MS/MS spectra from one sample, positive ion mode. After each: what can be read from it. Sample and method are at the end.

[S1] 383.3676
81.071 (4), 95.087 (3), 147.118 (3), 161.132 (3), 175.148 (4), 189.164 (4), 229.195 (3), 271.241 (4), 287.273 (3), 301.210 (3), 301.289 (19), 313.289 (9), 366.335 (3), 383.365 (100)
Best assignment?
Low-mass fragments fit 161.132 C12H17+, 95.087 C7H11+, 81.071 C6H9+. Retention time: 765 s.

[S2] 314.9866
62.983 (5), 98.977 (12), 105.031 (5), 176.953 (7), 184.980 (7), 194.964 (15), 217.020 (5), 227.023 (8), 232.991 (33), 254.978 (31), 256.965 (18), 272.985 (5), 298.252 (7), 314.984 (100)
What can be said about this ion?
Reads as inorganic or metal-containing ion. Confidence 0.80. Retention time: 1068 s.

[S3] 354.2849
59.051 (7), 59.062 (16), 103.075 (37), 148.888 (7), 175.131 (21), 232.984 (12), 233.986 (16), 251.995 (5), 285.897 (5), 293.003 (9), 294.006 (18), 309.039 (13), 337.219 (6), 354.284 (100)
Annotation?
C17H40NO6+; most likely C17H36O6 as [M+NH4]+. No structure assigned. Retention time: 1136 s.

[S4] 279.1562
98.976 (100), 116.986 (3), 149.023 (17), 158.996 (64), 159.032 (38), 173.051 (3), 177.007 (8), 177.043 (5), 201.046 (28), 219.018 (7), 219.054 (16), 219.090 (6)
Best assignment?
Probably not a sample metabolite as such: calcium adduct ion, CaC10H27N2O4+. Confidence 0.73. Retention time: 1171 s.

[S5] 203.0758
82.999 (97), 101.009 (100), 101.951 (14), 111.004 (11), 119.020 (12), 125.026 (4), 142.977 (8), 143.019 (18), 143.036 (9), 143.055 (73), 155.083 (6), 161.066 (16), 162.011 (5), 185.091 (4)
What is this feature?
Precursor loses C2H2O to 161.066, C2H4O2 to 143.055. Retention time: 1067 s.

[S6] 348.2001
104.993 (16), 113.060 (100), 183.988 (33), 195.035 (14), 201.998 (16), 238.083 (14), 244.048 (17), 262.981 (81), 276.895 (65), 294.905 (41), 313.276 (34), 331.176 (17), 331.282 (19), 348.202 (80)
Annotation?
Precursor loses NH3 to 331.176. Fragments: 331.176 C16H27O7+, 113.060 C6H9O2+. Tentatively Tetraethylene glycol dimethacrylate, C=C(C)C(=O)OCCOCCOCCOCCOC(=O)C(=C)C or a related isomer (C16H26O7, [M+NH4]+). Some main peaks are unassigned, so the spectrum may be mixed. Retention time: 967 s.

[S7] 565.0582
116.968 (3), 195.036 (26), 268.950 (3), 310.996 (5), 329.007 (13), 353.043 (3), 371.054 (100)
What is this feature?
Candidate ion formulas, none certain: C20H22O17P+ 0.15. Retention time: 838 s.

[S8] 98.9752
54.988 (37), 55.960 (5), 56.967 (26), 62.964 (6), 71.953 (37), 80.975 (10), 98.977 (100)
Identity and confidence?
Reads as inorganic or metal-containing ion. Confidence 0.80. Retention time: 1117 s.

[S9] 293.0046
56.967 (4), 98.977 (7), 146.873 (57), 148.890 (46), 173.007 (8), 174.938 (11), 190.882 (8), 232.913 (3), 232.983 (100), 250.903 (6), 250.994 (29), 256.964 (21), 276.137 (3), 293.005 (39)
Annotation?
Reads as inorganic or metal-containing ion. Confidence 0.80. Retention time: 1105 s.

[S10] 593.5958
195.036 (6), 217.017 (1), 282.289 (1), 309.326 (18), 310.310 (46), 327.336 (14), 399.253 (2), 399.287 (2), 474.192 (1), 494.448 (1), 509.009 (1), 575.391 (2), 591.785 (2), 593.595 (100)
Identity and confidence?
Likely CCCCCCCCCCCCCCCCCC(=O)NCCNC(=O)CCCCCCCCCCCCCCCCC or a close isomer (C38H76N2O2, [M+H]+). Class: Fatty Acyls. Confidence 0.73. Retention time: 784 s.
Structure candidates for C38H76N2O2 [M+H]+, most likely first: 73% CCCCCCCCCCCCCCCCCC(=O)NCCNC(=O)CCCCCCCCCCCCCCCCC | 27% something else

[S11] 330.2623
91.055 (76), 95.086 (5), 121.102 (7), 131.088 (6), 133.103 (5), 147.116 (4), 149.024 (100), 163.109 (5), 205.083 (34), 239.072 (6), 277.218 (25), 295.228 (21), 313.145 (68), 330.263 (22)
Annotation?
The ion is C18H36NO4+. Retention time: 1116 s.

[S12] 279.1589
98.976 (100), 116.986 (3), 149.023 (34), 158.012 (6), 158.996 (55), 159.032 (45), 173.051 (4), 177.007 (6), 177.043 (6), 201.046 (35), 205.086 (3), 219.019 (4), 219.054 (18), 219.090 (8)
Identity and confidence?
Probably not a sample metabolite as such: calcium adduct ion, CaC10H27N2O4+. Confidence 0.73. Retention time: 986 s.

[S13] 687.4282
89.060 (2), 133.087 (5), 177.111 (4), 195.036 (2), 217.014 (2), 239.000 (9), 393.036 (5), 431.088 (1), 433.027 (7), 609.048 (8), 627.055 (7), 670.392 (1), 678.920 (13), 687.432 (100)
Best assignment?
Low-mass fragments fit 133.087 C6H13O3+, 89.060 C4H9O2+. Retention time: 912 s.

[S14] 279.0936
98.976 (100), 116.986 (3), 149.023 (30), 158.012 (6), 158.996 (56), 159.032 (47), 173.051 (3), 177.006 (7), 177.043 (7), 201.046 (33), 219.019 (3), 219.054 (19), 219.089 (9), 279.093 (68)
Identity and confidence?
The ion is C18H16OP+. Some main peaks are unassigned, so the spectrum may be mixed. Retention time: 1036 s.

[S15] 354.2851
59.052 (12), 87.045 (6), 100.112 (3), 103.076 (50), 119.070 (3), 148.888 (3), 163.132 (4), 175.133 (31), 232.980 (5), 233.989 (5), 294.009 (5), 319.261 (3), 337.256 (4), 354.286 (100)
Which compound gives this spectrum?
Low-mass fragments fit 163.132 C8H19O3+, 119.070 C5H11O3+, 100.112 C6H14N+. Retention time: 891 s.

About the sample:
Organism or sample type: Homo sapiens
Sample: material: cultured liver cells; strain: HepG2; method: positive mode QTOF
Dataset: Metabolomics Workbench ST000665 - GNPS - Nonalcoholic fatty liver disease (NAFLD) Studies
